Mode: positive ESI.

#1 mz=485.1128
485.112 100 C23H21F3N2NaO3S+ precursor
327.226 4
303.337 7
292.001 4
217.072 22 C7H15F2O3S+
217.045 12
109.998 4
80.948 7
75.032 5
74.097 11 C4H12N+
51.054 4
Annotation: Tentative composition C23H21F3N2NaO3S+. This ion alone may not settle the call. Confidence 0.76. Retention 635 s.

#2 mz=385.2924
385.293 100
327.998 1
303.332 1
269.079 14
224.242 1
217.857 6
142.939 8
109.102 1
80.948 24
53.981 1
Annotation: Ion formula C20H42NaO5+; adduct and structure open. This ion alone may not settle the call. Retention 637 s.

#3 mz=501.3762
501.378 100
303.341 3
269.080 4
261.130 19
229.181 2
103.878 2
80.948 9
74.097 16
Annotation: Tentative composition C26H54NaO7+. This ion alone may not settle the call. Retention 639 s.

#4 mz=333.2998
306.830 4
254.978 4
151.097 16 C6H15O4+
133.086 6
107.070 5 C4H11O3+
89.060 100
85.102 22 C6H13+
83.086 4
71.086 33 C5H11+
69.071 5 C5H9+
57.071 40 C4H9+
Annotation: [M+H]+ of C19H40O4; a weak lead is 2-[2-(2-tridecoxyethoxy)ethoxy]ethanol, CCCCCCCCCCCCCOCCOCCOCCO or something close to it. Confidence 0.64. Retention 646 s.
Candidates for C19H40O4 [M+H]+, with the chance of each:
2-[2-(2-tridecoxyethoxy)ethoxy]ethanol, CCCCCCCCCCCCCOCCOCCOCCO: 0.64
2-[2-[2-(11-methyldodecoxy)ethoxy]ethoxy]ethanol, CC(C)CCCCCCCCCCOCCOCCOCCO: 0.04
something else: 0.32

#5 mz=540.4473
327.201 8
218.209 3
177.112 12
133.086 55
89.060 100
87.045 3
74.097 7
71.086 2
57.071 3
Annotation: [M+NH4]+ of C28H58O8; a weak lead is CCCCCCCCCCCCCCOCCOCCOCCOCCOCCOCCOCCO or something close to it. Likely class: Organooxygen compounds. Confidence 0.60. Retention 649 s.
Candidates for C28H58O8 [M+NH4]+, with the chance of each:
CCCCCCCCCCCCCCOCCOCCOCCOCCOCCOCCOCCO: 0.60
something else: 0.40

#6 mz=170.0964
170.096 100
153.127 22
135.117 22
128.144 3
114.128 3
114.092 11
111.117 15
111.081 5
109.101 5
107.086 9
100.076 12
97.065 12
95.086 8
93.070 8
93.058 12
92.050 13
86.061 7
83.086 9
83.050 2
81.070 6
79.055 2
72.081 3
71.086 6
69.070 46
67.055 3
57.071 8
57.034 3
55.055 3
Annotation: Ion formula C12H12N+; adduct and structure open. Retention 650 s.

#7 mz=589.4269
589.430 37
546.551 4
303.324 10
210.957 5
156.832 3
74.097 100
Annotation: Tentative composition C30H62NaO9+. This ion alone may not settle the call. Much of the strong signal is not assigned to this ion. Retention 656 s.

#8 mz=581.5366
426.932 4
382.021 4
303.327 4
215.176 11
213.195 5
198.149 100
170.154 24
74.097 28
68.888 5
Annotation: Small ions: 74.097 C4H12N+. Candidate ion formulas, none certain: C34H69N4O3+ (score 0.41, explains 55%). Retention 660 s.

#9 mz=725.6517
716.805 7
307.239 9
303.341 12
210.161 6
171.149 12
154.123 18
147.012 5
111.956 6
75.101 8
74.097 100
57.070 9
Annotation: Small ions: 154.123 C9H16NO+, 74.097 C4H12N+, 57.070 C4H9+. Retention 664 s.

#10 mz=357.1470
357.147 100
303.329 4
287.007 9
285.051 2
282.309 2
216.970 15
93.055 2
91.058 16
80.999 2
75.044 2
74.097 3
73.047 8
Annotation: Small ions: 93.055 C3H9O3+, 75.044 C3H7O2+, 74.097 C4H12N+. Retention 667 s.

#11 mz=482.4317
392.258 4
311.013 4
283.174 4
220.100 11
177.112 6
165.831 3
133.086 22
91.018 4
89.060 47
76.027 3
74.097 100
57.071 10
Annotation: Small ions: 133.086 C6H13O3+, 89.060 C4H9O2+, 74.097 C4H12N+, 57.071 C4H9+. Retention 671 s.

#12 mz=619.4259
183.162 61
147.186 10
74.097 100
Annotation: Small ions: 74.097 C4H12N+. Candidate ion formulas, none certain: C42H55N2O2+ (score 0.55, explains 73%). The first would be C42H54N2O2 as [M+H]+. Retention 674 s.

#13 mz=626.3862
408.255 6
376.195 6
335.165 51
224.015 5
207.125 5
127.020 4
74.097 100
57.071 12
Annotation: Small ions: 74.097 C4H12N+, 57.071 C4H9+. Retention 680 s.

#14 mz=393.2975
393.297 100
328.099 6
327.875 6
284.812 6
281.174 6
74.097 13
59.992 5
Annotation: Ion formula C22H42NaO4+; adduct and structure open. This ion alone may not settle the call. Retention 684 s.

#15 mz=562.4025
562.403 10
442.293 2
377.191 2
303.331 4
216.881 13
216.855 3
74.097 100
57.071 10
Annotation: Small ions: 74.097 C4H12N+, 57.071 C4H9+. Retention 687 s.

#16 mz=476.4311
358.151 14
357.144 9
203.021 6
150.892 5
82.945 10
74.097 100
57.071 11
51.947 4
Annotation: Small ions: 74.097 C4H12N+, 57.071 C4H9+. Candidate ion formulas, none certain: C27H58NO5+ (score 0.61, explains 45%). Retention 690 s.

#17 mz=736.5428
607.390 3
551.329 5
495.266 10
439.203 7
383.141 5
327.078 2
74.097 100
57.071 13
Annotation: Small ions: 74.097 C4H12N+, 57.071 C4H9+. Retention 703 s.

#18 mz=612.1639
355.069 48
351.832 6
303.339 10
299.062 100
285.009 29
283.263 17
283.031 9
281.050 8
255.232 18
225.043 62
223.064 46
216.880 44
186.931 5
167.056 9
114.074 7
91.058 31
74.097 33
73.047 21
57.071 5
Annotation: Likely siloxane background ion. Confidence 0.95. Retention 708 s.

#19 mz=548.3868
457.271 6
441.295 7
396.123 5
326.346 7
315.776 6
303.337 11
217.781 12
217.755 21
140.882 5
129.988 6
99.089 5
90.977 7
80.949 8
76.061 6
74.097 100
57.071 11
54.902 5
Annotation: Small ions: 74.097 C4H12N+, 57.071 C4H9+. Retention 709 s.

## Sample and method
Source given for the study: environmental samples
Acquired on: Q Exactive HF
Preparation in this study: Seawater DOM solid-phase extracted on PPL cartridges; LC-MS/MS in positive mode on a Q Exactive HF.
Setting: incubation experiment E2
Material: seawater dissolved organic matter
Method: LC-MS/MS positive mode, Q Exactive HF
Extract: PPL solid-phase extraction
Study: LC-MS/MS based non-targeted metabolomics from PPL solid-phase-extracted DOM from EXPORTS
